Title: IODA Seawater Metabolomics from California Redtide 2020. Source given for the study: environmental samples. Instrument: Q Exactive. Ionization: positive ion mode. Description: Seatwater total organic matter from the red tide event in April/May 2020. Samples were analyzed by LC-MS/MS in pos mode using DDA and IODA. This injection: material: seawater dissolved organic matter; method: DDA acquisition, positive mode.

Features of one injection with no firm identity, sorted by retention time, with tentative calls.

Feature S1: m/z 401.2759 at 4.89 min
86.097 100 C5H12N+
120.081 11 C8H10N+
129.102 17 C6H13N2O+
132.102 9 C6H14NO2+
143.118 40 C7H15N2O+
171.113 21 C8H15N2O2+
185.165 13 C10H21N2O+
231.170 19 C11H23N2O3+ (C8H14N2O2 lost)
245.186 12 C12H25N2O3+ (C7H12N2O2 lost)
270.181 12 C13H24N3O3+ (C6H13NO2 lost)
Result: Ion C19H37N4O5+, likely [M+H]+ of C19H36N4O5; structure open. (p = 0.88)

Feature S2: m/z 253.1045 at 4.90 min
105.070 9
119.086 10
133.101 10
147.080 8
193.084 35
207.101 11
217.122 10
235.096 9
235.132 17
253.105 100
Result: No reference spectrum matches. No formula scored well. Losses from the precursor: C2H4O2 to 193.084.

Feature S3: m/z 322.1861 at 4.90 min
84.081 13
86.097 100
87.045 23 C4H7O2+
90.055 17
120.081 23
157.134 13
244.117 26
304.119 14
304.157 21
304.192 12
Result: Best ion formula, uncertain: C14H28NO7+. The call may need more than this one scan. (p = 0.68)

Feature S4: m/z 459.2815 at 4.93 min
86.097 100 C5H12N+
187.108 10 C8H15N2O3+
187.144 12 C9H19N2O2+
199.181 13 C11H23N2O+
201.123 41 C9H17N2O3+
215.103 9 C9H15N2O4+
215.139 10 C10H19N2O3+
229.118 23 C10H17N2O4+
233.150 15 C10H21N2O4+
245.186 12 C12H25N2O3+
Result: [M+H]+ of C21H38N4O7; a weak lead is CCC(C)C(N)C(=O)NC(CC(C)C)C(=O)NC(CC(=O)O)C(=O)NC(C(=O)O)C(C)C or something close to it. (p = 0.52)

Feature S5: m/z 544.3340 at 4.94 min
86.097 100 C5H12N+
132.102 9 C6H14NO2+
143.118 13 C7H15N2O+
171.113 11 C8H15N2O2+
199.181 22 C11H23N2O+
201.123 11 C9H17N2O3+
227.175 13 C12H23N2O2+
243.134 9 C11H19N2O4+
284.197 10 C14H26N3O3+
300.155 10 C13H22N3O5+
Result: Ion C25H46N5O8+, likely [M+H]+ of C25H45N5O8; structure open. (p = 0.82)

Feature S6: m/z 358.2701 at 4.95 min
86.097 100 C5H12N+
199.181 60 C11H23N2O+ (C7H13NO3 lost)
227.175 19 C12H23N2O2+ (C6H13NO2 lost)
245.186 6 C12H25N2O3+ (C6H11NO lost)
Result: Ion C18H36N3O4+, likely [M+H]+ of C18H35N3O4; structure open. (p = 0.99).
Candidates for C18H35N3O4 [M+H]+, with the chance of each: Leu-leu-leu, CC(C)CC(N)C(=O)NC(CC(C)C)C(=O)NC(CC(C)C)C(=O)O, p=0.15; Ile-Ile-Ile, CCC(C)C(N)C(=O)NC(C(=O)NC(C(=O)O)C(C)CC)C(C)CC, p=0.04; other, p=0.81

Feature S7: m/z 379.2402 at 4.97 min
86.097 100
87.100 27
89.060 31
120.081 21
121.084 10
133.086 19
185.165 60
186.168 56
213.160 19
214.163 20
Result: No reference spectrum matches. No formula scored well. Fragments with one fitting formula: 133.086 C6H13O3+, 120.081 C8H10N+, 89.060 C4H9O2+, 86.097 C5H12N+.

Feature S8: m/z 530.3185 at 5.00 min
86.097 100 C5H12N+
132.102 15 C6H14NO2+
143.118 53 C7H15N2O+
157.134 17 C8H17N2O+
171.113 34 C8H15N2O2+
185.129 13 C9H17N2O2+
201.123 31 C9H17N2O3+
229.118 25 C10H17N2O4+
286.140 16 C12H20N3O5+
300.155 33 C13H22N3O5+
Result: Ion C24H44N5O8+, likely [M+H]+ of C24H43N5O8; structure open. (p = 0.82)

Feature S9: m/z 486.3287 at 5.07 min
84.045 11 C4H6NO+
86.097 100 C5H12N+
130.050 10 C5H8NO3+
143.118 17 C7H15N2O+
157.134 12 C8H17N2O+
171.113 17 C8H15N2O2+
185.129 14 C9H17N2O2+
199.181 10 C11H23N2O+
242.150 30 C11H20N3O3+
284.197 10 C14H26N3O3+
Result: Ion C23H44N5O6+, likely [M+H]+ of C23H43N5O6; structure open. (p = 0.80)

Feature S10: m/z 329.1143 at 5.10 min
81.071 3
86.097 5 C5H12N+
93.070 3
125.096 7 C8H13O+
135.117 3
148.004 100
205.025 22 C4H10N2NaO4S+ (C8H12O lost)
229.053 4
311.101 4
329.111 17 precursor
Result: Best ion formula, uncertain: C12H22N2NaO5S+. (p = 0.70).
Candidates for C12H22N2O5S [M+Na]+, with the chance of each: CCCCCC=CC(=O)NCC(=O)NCCS(=O)(=O)O (in silico), p=0.18; other, p=0.82

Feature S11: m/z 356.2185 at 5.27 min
84.045 12 C4H6NO+
86.097 100 C5H12N+
129.066 5 C5H9N2O2+
132.102 60 C6H14NO2+
197.129 35 C10H17N2O2+ (C7H13NO3 lost)
225.124 5 C11H17N2O3+ (C6H13NO2 lost)
243.170 13 C12H23N2O3+ (C5H7NO2 lost)
275.128 4
321.133 7
339.143 5
Result: Best ion formula, uncertain: C17H30N3O5+. (p = 0.56)

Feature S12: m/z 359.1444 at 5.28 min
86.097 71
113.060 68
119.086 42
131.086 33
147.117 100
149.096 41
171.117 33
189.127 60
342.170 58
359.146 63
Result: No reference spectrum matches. Candidate ion formulas, none certain: C15H23N2O8+, score 0.68. Under C15H23N2O8+: assigned ions: 189.127 C13H17O+, 171.117 C13H15+, 149.096 C10H13O+, 147.117 C11H15+, 131.086 C10H11+, 119.086 C9H11+, 113.060 C6H9O2+, 86.097 C5H12N+.

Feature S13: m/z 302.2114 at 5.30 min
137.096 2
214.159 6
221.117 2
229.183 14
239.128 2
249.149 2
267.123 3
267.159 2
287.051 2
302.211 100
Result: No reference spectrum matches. Candidate ion formulas, none certain: C19H28NO2+, score 0.60. Top candidate: [M+H]+ of C19H27NO2. Under C19H28NO2+: main product ions: 214.159 C15H20N+, 137.096 C9H13O+.

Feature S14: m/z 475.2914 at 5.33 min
86.097 96 C5H12N+
120.081 51 C8H10N+
169.134 38 C9H17N2O+
183.149 30 C10H19N2O+
185.165 29 C10H21N2O+
197.129 24 C10H17N2O2+
211.144 25 C11H19N2O2+
217.135 25
229.155 33 C11H21N2O3+
263.139 100 C14H19N2O3+
Result: Best ion formula, uncertain: C25H39N4O5+. (p = 0.59)

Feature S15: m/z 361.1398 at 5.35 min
95.086 17 C7H11+
109.102 14 C8H13+
227.119 14
255.113 45 C15H15N2O2+ (C3H6O4 lost)
273.123 100 C15H17N2O3+ (C3H4O3 lost)
283.108 42 C16H15N2O3+ (C2H6O3 lost)
301.118 47 C16H17N2O4+ (C2H4O2 lost)
315.133 12
333.144 19 C17H21N2O5+ (CO lost)
343.124 12
Result: Ion C18H21N2O6+, likely [M+H]+ of C18H20N2O6; structure open. (p = 0.80)

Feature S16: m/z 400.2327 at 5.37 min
91.055 14 C7H7+
120.081 7
125.060 14 C7H9O2+
131.086 9 C10H11+
149.096 8 C10H13O+
155.086 9 C12H11+
163.112 24 C11H15O+
181.122 100 C11H17O2+
347.185 8 C20H27O5+ (2 H2O + NH3 lost)
382.202 26
Result: Ion C20H34NO7+, likely [M+NH4]+ of C20H30O7; structure open. (p = 0.82)

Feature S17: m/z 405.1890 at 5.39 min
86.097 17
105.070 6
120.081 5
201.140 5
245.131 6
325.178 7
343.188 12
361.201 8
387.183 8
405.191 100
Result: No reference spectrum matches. No formula scored well. Fragments with one fitting formula: 120.081 C8H10N+, 105.070 C8H9+, 86.097 C5H12N+.

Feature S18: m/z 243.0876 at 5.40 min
107.086 2
109.102 2
119.086 2 C9H11+ (C3N4O2 lost)
155.106 2
172.087 17 C10H10N3+ (C2HNO2 lost)
179.107 2
198.066 2 C11H8N3O+ (CH3NO lost)
200.082 3 C11H10N3O+ (HNCO lost)
216.077 16 C11H10N3O2+ (HCN lost)
243.088 100 precursor
Result: [M+H]+ of C12H10N4O2, probably lumichrome, Cc1cc2nc3[nH]c(=O)[nH]c(=O)c3nc2cc1C. (p = 0.75).
Candidates for C12H10N4O2 [M+H]+, with the chance of each: lumichrome, Cc1cc2nc3[nH]c(=O)[nH]c(=O)c3nc2cc1C, p=0.75; 8,9-dimethyl-1H-pyrimido[5,4-c]cinnoline-2,4-dione, Cc1cc2nnc3c(=O)[nH]c(=O)[nH]c3c2cc1C, p=0.05; other, p=0.20

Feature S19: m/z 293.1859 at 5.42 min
86.097 46 C5H12N+
93.070 4
120.081 100 C8H10N+ (C8H15NO3 lost)
121.065 5 C8H9O+ (C8H16N2O2 lost)
146.118 27 C7H16NO2+ (C9H9NO lost)
159.080 5 C11H11O+ (C5H14N2O2 lost)
180.102 30 C10H14NO2+ (C6H11NO lost)
187.112 4
247.133 4
275.130 6
Result: [M+H]+ of C16H24N2O3; a weak lead is COC(=O)C(Cc1ccccc1)NC(=O)C(N)CC(C)C or something close to it. (p = 0.64).
Candidates for C16H24N2O3 [M+H]+, with the chance of each: COC(=O)C(Cc1ccccc1)NC(=O)C(N)CC(C)C, p=0.64; other, p=0.36

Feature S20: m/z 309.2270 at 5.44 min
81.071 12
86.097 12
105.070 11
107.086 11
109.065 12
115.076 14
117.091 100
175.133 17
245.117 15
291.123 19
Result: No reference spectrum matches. No formula scored well. Fragments with one fitting formula: 117.091 C6H13O2+, 109.065 C7H9O+, 107.086 C8H11+, 105.070 C8H9+, 86.097 C5H12N+, 81.071 C6H9+.

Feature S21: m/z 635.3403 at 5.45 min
86.097 100 C5H12N+
120.081 29 C8H10N+
143.118 16 C7H15N2O+
228.134 15 C10H18N3O3+
231.113 20 C13H15N2O2+
249.123 16 C13H17N2O3+
259.108 44 C14H15N2O3+
316.130 15 C16H18N3O4+
373.151 15
458.240 15
Result: Ion C30H47N6O9+, likely [M+H]+ of C30H46N6O9; structure open. (p = 0.78)

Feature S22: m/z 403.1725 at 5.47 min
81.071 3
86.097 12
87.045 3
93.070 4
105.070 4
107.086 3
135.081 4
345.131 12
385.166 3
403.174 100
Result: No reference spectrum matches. No formula scored well. Fragments with one fitting formula: 135.081 C9H11O+, 107.086 C8H11+, 105.070 C8H9+, 93.070 C7H9+, 86.097 C5H12N+, 81.071 C6H9+.

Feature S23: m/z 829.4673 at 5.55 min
86.097 100 C5H12N+
173.092 43 C7H13N2O3+
199.181 24 C11H23N2O+
201.087 48 C8H13N2O4+
272.124 34 C11H18N3O5+
284.087 25
302.099 24 C11H16N3O7+
373.133 31
472.202 27 C18H34NO13+
585.290 35
Result: Ion C37H65N8O13+, likely [M+H]+ of C37H64N8O13; structure open. (p = 0.81)

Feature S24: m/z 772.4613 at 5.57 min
86.097 33 C5H12N+
136.076 40 C8H10NO+
169.134 35 C9H17N2O+
183.149 10 C10H19N2O+
185.128 11 C9H17N2O2+
197.129 17 C10H17N2O2+
229.155 100 C11H21N2O3+
381.249 8
425.276 11
544.312 11 C28H42N5O6+
Result: Best ion formula, uncertain: C39H62N7O9+. (p = 0.69)

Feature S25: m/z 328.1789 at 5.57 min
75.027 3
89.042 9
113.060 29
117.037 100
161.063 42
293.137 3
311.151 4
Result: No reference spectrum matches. Candidate ion formulas, none certain: C13H30NO6S+, score 0.15. Fragments with one fitting formula: 113.060 C6H9O2+.

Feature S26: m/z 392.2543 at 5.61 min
86.097 100 C5H12N+
120.081 70 C8H10N+
149.023 10 C8H5O3+
150.027 5
166.086 4
199.181 37 C11H23N2O+ (C10H11NO3 lost)
227.176 11 C12H23N2O2+ (C9H11NO2 lost)
233.165 43 C14H21N2O+ (C7H13NO3 lost)
261.160 12 C15H21N2O2+ (C6H13NO2 lost)
279.171 4 C15H23N2O3+ (C6H11NO lost)
Result: [M+H]+ of C21H33N3O4; a weak lead is Phe-Leu-Ile, CCC(C)C(NC(=O)C(CC(C)C)NC(=O)C(N)Cc1ccccc1)C(=O)O or something close to it. (p = 0.52)

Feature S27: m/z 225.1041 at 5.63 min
97.029 38
109.102 45 C8H13+ (C5H5ClO lost)
119.086 39 C9H11+ (C4H7ClO lost)
143.026 76 C7H8ClO+ (C6H10 lost)
147.080 48 C10H11O+ (C3H7Cl lost)
147.117 35 C11H15+ (C2H3ClO lost)
157.042 100 C8H10ClO+ (C5H8 lost)
165.091 44
171.117 52 C13H15+ (H3ClO lost)
189.127 69 C13H17O+ (HCl lost)
Result: Ion C13H18ClO+, likely [M+H]+ of C13H17ClO; structure open. (p = 0.87)

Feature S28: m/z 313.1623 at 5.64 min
93.070 5 C7H9+
105.070 5 C8H9+
109.065 6 C7H9O+
119.086 4 C9H11+ (C5H15NaO6 lost)
195.063 7 C8H12NaO4+ (C6H14O2 lost)
209.078 19 C9H14NaO4+ (C5H12O2 lost)
213.073 16 C8H14NaO5+ (C6H12O lost)
227.089 29 C9H16NaO5+ (C5H10O lost)
277.105 4
313.163 100 precursor
Result: Best ion formula, uncertain: C14H26NaO6+. (p = 0.59)

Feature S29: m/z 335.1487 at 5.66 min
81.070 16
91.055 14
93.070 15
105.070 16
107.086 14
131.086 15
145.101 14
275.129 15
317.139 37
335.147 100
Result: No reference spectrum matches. No formula scored well. Losses from the precursor: H2O to 317.139, C2H4O2 to 275.129. Fragments with one fitting formula: 145.101 C11H13+, 131.086 C10H11+, 107.086 C8H11+, 105.070 C8H9+, 93.070 C7H9+, 91.055 C7H7+, 81.070 C6H9+.

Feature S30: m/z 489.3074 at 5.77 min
86.097 57 C5H12N+
116.071 11 C5H10NO2+
120.081 24 C8H10N+
183.149 16 C10H19N2O+
199.181 20 C11H23N2O+
211.144 8 C11H19N2O2+
217.135 7
227.175 14 C12H23N2O2+
229.155 23 C11H21N2O3+
263.139 100 C14H19N2O3+
Result: Best ion formula, uncertain: C26H41N4O5+. A better scan would help confirm this. (p = 0.84)

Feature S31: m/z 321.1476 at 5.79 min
79.055 6 C6H7+
81.071 8 C6H9+
93.070 11 C7H9+
95.086 10 C7H11+
111.117 77 C8H15+
121.101 15 C9H13+
139.112 71 C9H15O+ (C4H10N2O4S lost)
168.138 25 C10H18NO+ (C3H7NO4S lost)
196.133 100 C11H18NO2+ (C2H7NO3S lost)
303.159 6
Result: Best ion formula, uncertain: C13H25N2O5S+. (p = 0.56).
Candidates for C13H24N2O5S [M+H]+, with the chance of each: CCCCCCC=CC(=O)NCC(=O)NCCS(=O)(=O)O (in silico), p=0.14; other, p=0.86

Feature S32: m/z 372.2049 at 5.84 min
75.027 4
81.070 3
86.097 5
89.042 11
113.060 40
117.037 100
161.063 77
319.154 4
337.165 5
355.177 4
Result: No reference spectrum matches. Candidate ion formulas, none certain: C15H34NO7S+, score 0.14. Fragments with one fitting formula: 113.060 C6H9O2+.

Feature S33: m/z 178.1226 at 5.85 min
105.070 100 C8H9+ (C3H7NO lost)
122.097 52 C8H12N+ (C3H4O lost)
178.122 11 precursor
Result: Ion C11H16NO+, likely [M+H]+ of C11H15NO; structure open. (p = 0.84).
Candidates for C11H15NO [M+H]+, with the chance of each: N-Phenethylpropionamide, CCC(=O)NCCc1ccccc1, p=0.31; other, p=0.69

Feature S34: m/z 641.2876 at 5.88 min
81.070 3
86.097 6 C5H12N+
93.070 4
95.086 7 C7H11+
111.117 24 C8H15+
121.102 5 C9H13+
139.112 20 C9H15O+
168.138 13 C10H18NO+
196.133 100 C11H18NO2+
321.148 20
Result: Best ion formula, uncertain: C26H49N4O10S2+. (p = 0.61).
Candidates for C13H24N2O5S [2M+H]+, with the chance of each: CCCCCCC=CC(=O)NCC(=O)NCCS(=O)(=O)O (in silico), p=0.12; other, p=0.88
